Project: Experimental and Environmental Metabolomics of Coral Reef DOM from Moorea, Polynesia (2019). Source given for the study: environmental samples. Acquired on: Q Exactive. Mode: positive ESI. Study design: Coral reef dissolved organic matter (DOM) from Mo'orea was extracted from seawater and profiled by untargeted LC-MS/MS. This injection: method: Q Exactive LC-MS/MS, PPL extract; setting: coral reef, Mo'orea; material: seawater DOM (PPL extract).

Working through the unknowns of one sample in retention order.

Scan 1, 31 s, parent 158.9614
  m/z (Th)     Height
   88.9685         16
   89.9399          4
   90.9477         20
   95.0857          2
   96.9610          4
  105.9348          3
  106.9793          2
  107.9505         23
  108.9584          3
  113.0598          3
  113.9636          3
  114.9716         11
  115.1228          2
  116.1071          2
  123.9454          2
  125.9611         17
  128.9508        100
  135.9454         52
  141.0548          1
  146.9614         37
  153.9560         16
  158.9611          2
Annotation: Reads as inorganic or metal-containing ion. Confidence 0.80.

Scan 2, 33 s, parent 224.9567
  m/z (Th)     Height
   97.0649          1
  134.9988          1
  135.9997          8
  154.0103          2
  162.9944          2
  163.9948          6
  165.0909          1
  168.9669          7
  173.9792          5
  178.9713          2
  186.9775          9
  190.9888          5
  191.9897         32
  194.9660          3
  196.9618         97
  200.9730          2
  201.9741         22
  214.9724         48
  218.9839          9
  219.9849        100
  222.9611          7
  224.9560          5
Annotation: Reads as inorganic or metal-containing ion. Confidence 0.80.

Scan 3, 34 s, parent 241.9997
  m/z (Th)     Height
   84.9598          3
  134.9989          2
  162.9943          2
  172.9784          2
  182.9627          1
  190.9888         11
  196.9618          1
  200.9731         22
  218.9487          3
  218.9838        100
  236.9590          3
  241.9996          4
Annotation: Reads as inorganic or metal-containing ion. Confidence 0.80.

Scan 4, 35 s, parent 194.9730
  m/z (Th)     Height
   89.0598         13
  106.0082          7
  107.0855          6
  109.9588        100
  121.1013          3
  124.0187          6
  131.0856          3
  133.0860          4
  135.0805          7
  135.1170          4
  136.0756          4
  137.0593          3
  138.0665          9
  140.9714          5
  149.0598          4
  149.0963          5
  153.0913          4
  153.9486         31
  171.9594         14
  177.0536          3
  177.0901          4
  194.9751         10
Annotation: Reads as inorganic or metal-containing ion. A better scan would help confirm this. Confidence 0.78.

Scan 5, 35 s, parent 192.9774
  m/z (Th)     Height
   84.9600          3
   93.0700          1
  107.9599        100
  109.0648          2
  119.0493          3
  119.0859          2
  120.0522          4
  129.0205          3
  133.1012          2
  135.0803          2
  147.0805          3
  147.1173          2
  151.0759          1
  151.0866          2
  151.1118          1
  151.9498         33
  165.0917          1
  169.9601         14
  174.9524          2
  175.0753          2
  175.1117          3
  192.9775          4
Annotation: Reads as calcium adduct ion (CaC3H4N3O3Na+). A better scan would help confirm this. Confidence 0.74.

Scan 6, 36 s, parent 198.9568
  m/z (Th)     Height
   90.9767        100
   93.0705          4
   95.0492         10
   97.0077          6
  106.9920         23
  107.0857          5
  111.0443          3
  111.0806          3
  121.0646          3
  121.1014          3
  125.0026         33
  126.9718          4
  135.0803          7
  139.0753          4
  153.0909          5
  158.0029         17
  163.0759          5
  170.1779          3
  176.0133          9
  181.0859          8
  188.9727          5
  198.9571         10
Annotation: Reads as inorganic or metal-containing ion. A better scan would help confirm this. Confidence 0.78.

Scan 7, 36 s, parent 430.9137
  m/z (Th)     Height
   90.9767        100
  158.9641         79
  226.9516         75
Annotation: Reads as salt cluster ion (C6H6O12Na7+). Confidence 0.84.

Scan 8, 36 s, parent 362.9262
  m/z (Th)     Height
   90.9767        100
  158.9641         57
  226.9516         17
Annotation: Reads as salt cluster ion (C5H5O10Na6+). Confidence 0.94.

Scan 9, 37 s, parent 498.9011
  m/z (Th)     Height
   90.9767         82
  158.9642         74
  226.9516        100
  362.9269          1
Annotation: Reads as salt cluster ion (C7H3O10F6Na6+). Confidence 0.96.

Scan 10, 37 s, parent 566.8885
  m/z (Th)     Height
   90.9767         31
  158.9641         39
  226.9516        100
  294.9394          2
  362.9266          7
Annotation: Reads as inorganic or metal-containing ion. Confidence 0.80.

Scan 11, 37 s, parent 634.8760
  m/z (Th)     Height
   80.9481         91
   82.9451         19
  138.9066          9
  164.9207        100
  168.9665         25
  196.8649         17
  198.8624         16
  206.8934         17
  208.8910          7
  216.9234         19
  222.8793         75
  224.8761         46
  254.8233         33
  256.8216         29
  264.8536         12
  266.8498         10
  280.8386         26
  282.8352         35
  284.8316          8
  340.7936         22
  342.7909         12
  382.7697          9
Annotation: Reads as inorganic or metal-containing ion. Confidence 0.80.

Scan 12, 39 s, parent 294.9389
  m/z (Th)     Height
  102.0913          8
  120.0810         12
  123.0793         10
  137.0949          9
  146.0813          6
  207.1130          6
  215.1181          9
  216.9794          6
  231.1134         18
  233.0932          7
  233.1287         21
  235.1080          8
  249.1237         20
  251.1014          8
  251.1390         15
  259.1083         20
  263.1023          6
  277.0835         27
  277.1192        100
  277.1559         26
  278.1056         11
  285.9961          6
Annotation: Reads as inorganic or metal-containing ion. A better scan would help confirm this. Confidence 0.78.

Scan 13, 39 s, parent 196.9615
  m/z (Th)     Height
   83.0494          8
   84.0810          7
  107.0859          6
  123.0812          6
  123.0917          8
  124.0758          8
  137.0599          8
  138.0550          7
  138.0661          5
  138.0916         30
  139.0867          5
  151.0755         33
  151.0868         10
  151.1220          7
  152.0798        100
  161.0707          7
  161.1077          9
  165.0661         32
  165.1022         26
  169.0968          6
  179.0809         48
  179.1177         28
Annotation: Reads as inorganic or metal-containing ion. A better scan would help confirm this. Confidence 0.78.

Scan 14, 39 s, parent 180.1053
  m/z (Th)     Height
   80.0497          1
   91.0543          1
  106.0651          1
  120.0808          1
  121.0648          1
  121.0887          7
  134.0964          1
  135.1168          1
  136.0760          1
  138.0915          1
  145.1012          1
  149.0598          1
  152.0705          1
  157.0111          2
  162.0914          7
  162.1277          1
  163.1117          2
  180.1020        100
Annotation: No confident match or formula.

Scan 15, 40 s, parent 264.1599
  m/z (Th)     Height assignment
  112.0758          1 C6H10NO+
  144.0658          4 C6H10NO3+
  160.1122          1 C11H14N+
  176.1068          1 C11H14NO+
  178.0864          1 C10H12NO2+
  190.0867          1 C11H12NO2+
  190.1223          1 C12H16NO+
  200.1071          1 C13H14NO+
  202.1228          1 C13H16NO+
  204.1016          2 C12H14NO2+
  204.1382          1 C13H18NO+
  218.1174          3 C13H16NO2+
  220.1341          2 C13H18NO2+
  222.1116          1
  228.1028          1
  228.1402          1
  232.0964          1
  246.0764          1
  246.1130          9
  246.1500          4 C15H20NO2+
  247.1106          2
  264.1598        100 C15H22NO3+ precursor
Annotation: The ion is C15H22NO3+. Confidence 0.95.

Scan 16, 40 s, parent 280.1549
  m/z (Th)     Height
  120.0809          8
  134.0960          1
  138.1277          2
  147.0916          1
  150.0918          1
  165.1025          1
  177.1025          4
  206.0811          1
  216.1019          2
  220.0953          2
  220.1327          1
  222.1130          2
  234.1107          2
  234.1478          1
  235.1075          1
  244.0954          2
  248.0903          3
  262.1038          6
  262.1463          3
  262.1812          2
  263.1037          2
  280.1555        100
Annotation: Best ion formula, uncertain: C15H22NO4+.

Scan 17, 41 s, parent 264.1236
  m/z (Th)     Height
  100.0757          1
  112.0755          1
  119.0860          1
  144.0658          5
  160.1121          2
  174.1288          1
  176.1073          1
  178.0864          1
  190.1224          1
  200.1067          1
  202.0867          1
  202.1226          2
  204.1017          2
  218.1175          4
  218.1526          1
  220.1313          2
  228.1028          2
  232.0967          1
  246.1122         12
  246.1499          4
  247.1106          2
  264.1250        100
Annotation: Losses from the precursor: H2O to 246.1122, 2 H2O to 228.1028, CH2O2 to 218.1175, C2H4O2 to 204.1017. Small ions: 160.1121 C11H14N+, 144.0658 C6H10NO3+, 119.0860 C9H11+, 112.0755 C6H10NO+, 100.0757 C5H10NO+.

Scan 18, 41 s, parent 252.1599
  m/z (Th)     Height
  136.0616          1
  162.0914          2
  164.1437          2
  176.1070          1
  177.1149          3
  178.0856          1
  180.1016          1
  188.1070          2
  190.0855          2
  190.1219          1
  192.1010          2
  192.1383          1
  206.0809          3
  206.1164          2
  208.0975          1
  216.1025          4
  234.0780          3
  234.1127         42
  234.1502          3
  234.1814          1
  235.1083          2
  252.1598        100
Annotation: Best ion formula, uncertain: C14H22NO3+.

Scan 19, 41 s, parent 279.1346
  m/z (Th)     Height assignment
  136.0759          1 C8H10NO+
  147.0918          8 C9H11N2+
  149.0236          1  C8H5O3+
  163.0868          3 C9H11N2O+
  215.1179          1 C13H15N2O+
  216.1036          1
  217.0992          2
  217.1338          3 C13H17N2O+
  219.1150          1
  220.0967          1 C12H14NO3+
  233.0954          1
  233.1291          4 C13H17N2O2+
  235.1077          2 C12H15N2O3+
  235.1442          3 C13H19N2O2+
  243.1141          3
  244.0965          1 C14H14NO3+
  247.1082          6 C13H15N2O3+
  261.0884          4
  261.1240         20 C14H17N2O3+
  261.1605          3
  262.1088          3
  279.1356        100 C14H19N2O4+ precursor
Annotation: Ion C14H19N2O4+, likely [M+H]+ of C14H18N2O4; structure open. Confidence 0.86.

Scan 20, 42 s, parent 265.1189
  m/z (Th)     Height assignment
  110.0602          1  C6H8NO+
  120.0809          2  C8H10N+
  152.0710          2 C8H10NO2+
  176.1069          2 C11H14NO+
  201.1025          2 C12H13N2O+
  202.0864          2 C12H12NO2+
  203.1186          3 C12H15N2O+
  204.1026          1 C12H14NO2+
  205.0979          2 C11H13N2O2+
  219.1158          4
  219.1502          3
  220.0958          2
  221.0938          2
  221.1287          3 C12H17N2O2+
  229.0980          7 C13H13N2O2+
  229.1362          2
  237.1226          2 C12H17N2O3+
  247.0746          2
  247.1085         22 C13H15N2O3+
  247.1445         17
  248.0910          3 C13H14NO4+
  265.1198        100 C13H17N2O4+ precursor
Annotation: Best ion formula, uncertain: C13H17N2O4+. Confidence 0.75.

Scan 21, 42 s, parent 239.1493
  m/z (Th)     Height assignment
   75.0444          4
   83.0131          2
   84.0810         10
   87.0443          2
   89.0598        100 C4H9O2+ (piece *CCOCCO)
  105.0336          6   C7H5O+
  107.0703          2
  115.0391         16  C5H7O3+
  123.1167          3
  129.0546          2
  133.0860         42 C6H13O3+ (piece *CCOCCOCCO)
  151.0971          3
  163.0755          4
  165.1025          4
  166.0867          3
  177.1134          3
  193.0982          4
  194.0807          2
  195.1226          2
  221.0934          7
  221.1291          5
  222.0758          2
Annotation: [M+H]+ of C10H22O6, probably pentaethylene glycol, OCCOCCOCCOCCOCCO. Likely class: Organooxygen compounds. Confidence 0.84.
Ranked candidates for C10H22O6 [M+H]+: pentaethylene glycol, OCCOCCOCCOCCOCCO (84%) | none of these (16%)

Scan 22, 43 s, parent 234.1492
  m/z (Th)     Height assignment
   84.0808          1  C5H10N+
   86.0966         12  C5H12N+
   88.0759          2 C4H10NO+
   95.0489          1   C6H7O+
   99.0441          1  C5H7O2+
  111.0439          1  C6H7O2+
  149.0599         14  C9H9O2+
  152.0706          1 C8H10NO2+
  156.1389          2
  159.9755          1
  172.0966          2
  174.1484          2
  181.0860          2
  187.9702          1
  188.1068          3 C12H14NO+
  199.0594          1
  199.0967          3
  215.9657          1
  216.1018          5
  216.1221          1
  216.1393          1 C14H18NO+
  234.1489        100 C14H20NO2+ precursor
Annotation: Best ion formula, uncertain: C14H20NO2+. A better scan would help confirm this. Confidence 0.88.
